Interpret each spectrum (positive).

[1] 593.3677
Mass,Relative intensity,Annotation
121.100,0.04,C9H13+
145.048,0.04,
147.116,0.05,
157.103,0.06,
159.118,0.04,
253.196,0.35,C19H25+
254.199,0.09,
271.206,1.00,C19H27O+
272.209,0.26,
273.213,0.03,
279.035,0.03,
326.137,0.04,
355.265,0.14,
395.291,0.04,
397.180,0.03,
413.304,0.42,C27H41O3+
414.310,0.13,
415.310,0.04,
431.319,0.29,
432.315,0.13,
435.183,0.03,
551.240,0.04,
Call: Tentative composition C33H53O9+. This spectrum alone may not be enough to confirm it. Confidence 0.61. tR 270 s.

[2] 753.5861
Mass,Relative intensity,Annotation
86.101,0.02,
125.000,0.02,
146.981,0.05,C2H5NaO4P+
184.073,1.00,
307.298,0.04,
308.300,0.02,
361.274,0.08,
362.277,0.02,
392.297,0.02,
570.520,0.09,C36H69NNaO2+
571.528,0.05,
611.537,0.02,
613.561,0.04,
614.557,0.02,
694.515,0.11,C38H74NNaO6P+ (C3H9N lost)
695.529,0.07,
753.586,0.05,C41H83N2NaO6P+ precursor
Call: Tentative composition C41H83N2NaO6P+. Likely class: Sphingolipids. Confidence 0.81. tR 519 s.

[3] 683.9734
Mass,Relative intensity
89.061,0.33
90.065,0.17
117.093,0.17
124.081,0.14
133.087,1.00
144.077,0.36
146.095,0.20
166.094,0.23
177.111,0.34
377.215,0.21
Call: Fragments with one fitting formula: 144.077 C5H10N3O2+. tR 545 s.

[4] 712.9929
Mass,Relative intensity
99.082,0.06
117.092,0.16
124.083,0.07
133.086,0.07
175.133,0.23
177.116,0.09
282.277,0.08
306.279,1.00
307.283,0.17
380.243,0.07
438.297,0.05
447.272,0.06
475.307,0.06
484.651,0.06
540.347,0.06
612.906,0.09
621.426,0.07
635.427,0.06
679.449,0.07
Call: Fragments with one fitting formula: 133.086 C6H13O3+, 117.092 C6H13O2+. tR 581 s.

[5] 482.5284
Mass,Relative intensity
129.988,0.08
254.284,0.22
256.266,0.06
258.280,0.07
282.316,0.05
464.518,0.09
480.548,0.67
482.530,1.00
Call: Likely inorganic or metal-containing ion. Confidence 0.80. tR 650 s.

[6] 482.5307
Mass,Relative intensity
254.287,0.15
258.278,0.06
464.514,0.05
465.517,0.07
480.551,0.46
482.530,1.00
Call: Likely inorganic or metal-containing ion. Confidence 0.80. tR 683 s.

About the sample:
Source given for the study: food metagenome
Instrument: maXis
Preparation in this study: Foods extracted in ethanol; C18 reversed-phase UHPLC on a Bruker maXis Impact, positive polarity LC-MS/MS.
Material: food
Method: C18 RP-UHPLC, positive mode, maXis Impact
Extract: ethanol
Dose: 10x dilution
Data set: FOOD Project - Plate 1
Tags: Global FoodOmics, plate_1, simple and complex
